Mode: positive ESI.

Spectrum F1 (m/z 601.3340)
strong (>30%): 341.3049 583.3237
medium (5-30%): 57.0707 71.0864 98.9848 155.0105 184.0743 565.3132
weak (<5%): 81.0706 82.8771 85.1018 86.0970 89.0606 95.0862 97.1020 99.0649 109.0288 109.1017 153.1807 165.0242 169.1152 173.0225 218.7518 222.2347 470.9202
The ion is C27H54O12P+. It comes off at 11.7 min.

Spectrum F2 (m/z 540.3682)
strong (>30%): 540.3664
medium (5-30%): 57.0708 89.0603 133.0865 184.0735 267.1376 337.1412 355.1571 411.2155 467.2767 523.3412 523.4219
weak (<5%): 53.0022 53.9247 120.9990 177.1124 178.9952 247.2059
Low-mass fragments fit 133.0865 C6H13O3+, 89.0603 C4H9O2+, 57.0708 C4H9+. Possible markers: 133.0865 (polyethylene glycol unit), 89.0603 (polyethylene glycol unit). No formula scored well. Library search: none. It comes off at 11.7 min.

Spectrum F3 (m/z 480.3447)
strong (>30%): 104.1074 [C5H14NO+] 339.2893 480.3493 [C24H51NO6P+ (precursor)]
medium (5-30%): 83.0861 [C6H11+] 86.0970 [C5H12N+] 125.0000 [C2H6O4P+] 181.0259 [C5H10O5P+] 184.0733 240.0995
weak (<5%): 55.0551 57.0345 57.0708 [C4H9+] 60.0816 [C3H10N+] 62.0609 67.0551 69.0706 [C5H9+] 71.0735 71.0864 81.0705 [C6H9+] 85.1017 93.0704 95.0860 [C7H11+] 97.0650 97.1017 [C7H13+] 107.0858 109.1016 [C8H13+] 111.1171 121.1014 [C9H13+] 123.1169 135.1169 [C10H15+] 149.1328 163.1490 265.2536 308.2945 462.2955
Likely the lipid LPC O-16:1 (C24H50NO6P, [M+H]+). (p = 0.84). It comes off at 11.7 min.

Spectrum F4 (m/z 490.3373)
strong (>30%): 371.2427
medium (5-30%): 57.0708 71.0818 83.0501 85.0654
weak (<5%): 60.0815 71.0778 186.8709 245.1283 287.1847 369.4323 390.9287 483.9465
Likely formula C25H44O8 ([M+NH4]+, ion C25H48NO8+). It comes off at 11.7 min.

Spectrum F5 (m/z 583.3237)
strong (>30%): 155.0104 [C3H8O5P+] 341.3051 [C21H41O3+] 565.3137 [C27H50O10P+ (loss of H2O)] 583.3233 [C27H52O11P+ (precursor)]
medium (5-30%): 57.0708 [C4H9+] 71.0864 [C5H11+] 81.0706 [C6H9+] 83.0863 [C6H11+] 85.1019 [C6H13+] 95.0861 [C7H11+] 97.1019 [C7H13+] 98.9846 [H4O4P+] 109.1018 [C8H13+] 184.0738 317.0638 [C9H18O10P+] 421.2743 [C21H42O6P+]
weak (<5%): 57.0345 60.0815 67.0551 69.0709 [C5H9+] 81.0344 109.0291 123.1167 178.2191 518.4080
Likely the lipid LPI 18:0 (C27H53O12P, [M+H-H2O]+). (p = 0.80). It comes off at 11.7 min.

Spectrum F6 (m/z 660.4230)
strong (>30%): 184.0734 660.4232 [C32H64NNaO9P+ (precursor)]
medium (5-30%): 86.0970 [C5H12N+]
weak (<5%): 59.0011 60.0817 87.8909 97.9923 102.8510 104.1076 108.9689 125.0001 145.0929 268.7655 418.2957 431.3981 564.4624
Best ion formula, uncertain: C32H64NNaO9P+. This ion alone may not settle the call. (p = 0.79). It comes off at 11.7 min.

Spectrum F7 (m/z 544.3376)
strong (>30%): 104.1072 [C5H14NO+] 544.3394 [C26H52NNaO7P+ (precursor)]
medium (5-30%): 72.0761 86.0971 [C5H12N+] 95.0859 [C7H11+] 96.9521 125.8803 146.9825 [C2H5NaO4P+] 165.8602 168.1365 [C8H19NNaO+] 184.0737 264.2704 [C18H34N+] 265.0785 266.2819 448.8586 485.2603
weak (<5%): 51.8935 134.8960
Likely the lipid LPC 18:1 (C26H52NO7P, [M+Na]+). (p = 0.77). It comes off at 11.7 min.

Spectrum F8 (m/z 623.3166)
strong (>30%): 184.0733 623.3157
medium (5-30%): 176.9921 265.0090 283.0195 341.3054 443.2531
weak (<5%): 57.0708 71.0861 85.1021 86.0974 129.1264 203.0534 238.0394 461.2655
Precursor loses C6H10O5 to 461.2655. Low-mass fragments fit 86.0974 C5H12N+, 85.1021 C6H13+, 71.0861 C5H11+. No formula scored well. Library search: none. It comes off at 11.7 min.

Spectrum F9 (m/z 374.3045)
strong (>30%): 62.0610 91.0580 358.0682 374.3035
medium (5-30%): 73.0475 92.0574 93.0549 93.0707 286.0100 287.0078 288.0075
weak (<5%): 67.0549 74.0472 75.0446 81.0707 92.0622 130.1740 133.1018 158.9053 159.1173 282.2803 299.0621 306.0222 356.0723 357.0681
Low-mass fragments fit 93.0707 C7H9+, 93.0549 C3H9O3+, 62.0610 C2H8NO+. No formula scored well. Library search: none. It comes off at 11.7 min.

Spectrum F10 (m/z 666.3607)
strong (>30%): 184.0733 463.3421 [C28H47O5+]
medium (5-30%): 71.0865 [C5H11+] 72.0344 81.0340 [C5H5O+] 81.0705 [C6H9+] 86.0971 [C5H12N+] 341.3056 [C21H41O3+] 481.3528 [C28H49O6+] 648.3487 666.3532
weak (<5%): 56.9675 57.0708 [C4H9+] 67.0550 71.0500 [C4H7O+] 78.8850 83.0863 85.1016 88.0401 [C3H6NO2+] 95.0861 [C7H11+] 118.9394 155.0107 225.7404 337.9186 465.5276 489.1702 601.0685 638.7612
A weak lead: PS 25:2;O2, C31H56NO12P, [M+H]+. (p = 0.81). It comes off at 11.7 min.

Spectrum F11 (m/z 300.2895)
strong (>30%): 282.2791 [C18H36NO+ (loss of H2O)]
medium (5-30%): 159.0653 252.2689 [C17H34N+ (loss of CH4O2)] 300.2903 [C18H38NO2+ (precursor)]
weak (<5%): 55.0554 56.0505 57.0708 [C4H9+] 69.0709 76.9038 85.0290 95.0861 121.1020 154.0542 194.8277 195.1897 282.0506 293.8251
Likely formula C18H37NO2 ([M+H]+, ion C18H38NO2+). (p = 0.86). It comes off at 11.7 min.
Ranked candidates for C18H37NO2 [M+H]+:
3-dehydro-sphinganine, CCCCCCCCCCCCCCCC(=O)C(N)CO: 5%
3-hydroxytridecanoyl amylamine, CCCCCCCCCCC(O)CC(=O)NCCCCC: 5%
other: 90%

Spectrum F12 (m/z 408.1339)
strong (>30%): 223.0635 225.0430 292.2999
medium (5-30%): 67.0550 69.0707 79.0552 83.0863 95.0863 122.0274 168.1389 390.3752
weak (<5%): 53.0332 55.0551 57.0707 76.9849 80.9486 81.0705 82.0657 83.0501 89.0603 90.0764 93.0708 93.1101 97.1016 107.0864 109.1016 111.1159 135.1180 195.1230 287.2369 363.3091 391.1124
Low-mass fragments fit 168.1389 C10H18NO+, 95.0863 C7H11+, 83.0863 C6H11+, 69.0707 C5H9+, 67.0550 C5H7+. No formula scored well. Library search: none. It comes off at 11.8 min.

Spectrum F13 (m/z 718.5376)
strong (>30%): 603.5346
medium (5-30%): 55.0552 [C4H7+] 67.0551 [C5H7+] 69.0706 [C5H9+] 81.0706 [C6H9+] 83.0862 [C6H11+] 95.0861 [C7H11+] 97.1017 [C7H13+] 109.1014 [C8H13+] 121.1013 [C9H13+] 135.1171 [C10H15+] 184.0733 701.5079
weak (<5%): 57.0707 71.0497 71.0865 86.0972 89.0605 93.0705 [C7H9+] 97.0656 107.0861 [C8H11+] 111.1173 123.1172 125.0004 149.1331 [C11H17+] 155.0107 [C3H8O5P+] 159.1413 165.1638 185.0769 265.2525 308.1747 339.2891 419.2574 444.1634 456.4124 641.4326
The ion is C39H77NO8P+. Class: Glycerophospholipids. (p = 0.99). It comes off at 11.8 min.

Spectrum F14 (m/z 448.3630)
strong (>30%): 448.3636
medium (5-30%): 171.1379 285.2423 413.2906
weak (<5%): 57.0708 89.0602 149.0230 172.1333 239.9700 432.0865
Best ion formula, uncertain: C24H50NO6+. It comes off at 11.8 min.

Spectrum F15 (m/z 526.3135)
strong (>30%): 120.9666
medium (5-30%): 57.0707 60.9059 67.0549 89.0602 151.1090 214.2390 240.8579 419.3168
Low-mass fragments fit 89.0602 C4H9O2+, 67.0549 C5H7+, 57.0707 C4H9+. Possible markers: 89.0602 (polyethylene glycol unit). No formula scored well. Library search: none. It comes off at 11.8 min.

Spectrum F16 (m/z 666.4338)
strong (>30%): 184.0733 666.4387 [C33H65NO10P+ (precursor)]
medium (5-30%): 81.0341 [C5H5O+] 86.0970 [C5H12N+] 463.3441
weak (<5%): 57.0708 60.0816 71.0864 81.0706 88.0399 125.0004 186.0164 341.3049 481.3517
A weak lead: PC 25:1;O2, C33H64NO10P, [M+H]+. (p = 0.67). It comes off at 11.8 min.

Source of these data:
Organism or sample type: Mus musculus
Mass spectrometer: Q Exactive
Preparation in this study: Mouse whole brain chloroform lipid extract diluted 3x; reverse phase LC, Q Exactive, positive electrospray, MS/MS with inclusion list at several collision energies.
Run details: extract: chloroform lipid extract, 3x diluted; method: reverse phase LC, Q Exactive, positive mode; genotype: wild type; material: whole brain
Data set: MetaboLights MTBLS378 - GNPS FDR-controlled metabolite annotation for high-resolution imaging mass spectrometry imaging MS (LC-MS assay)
Tags: GNPS Metabolomics MetaboLights
Accession: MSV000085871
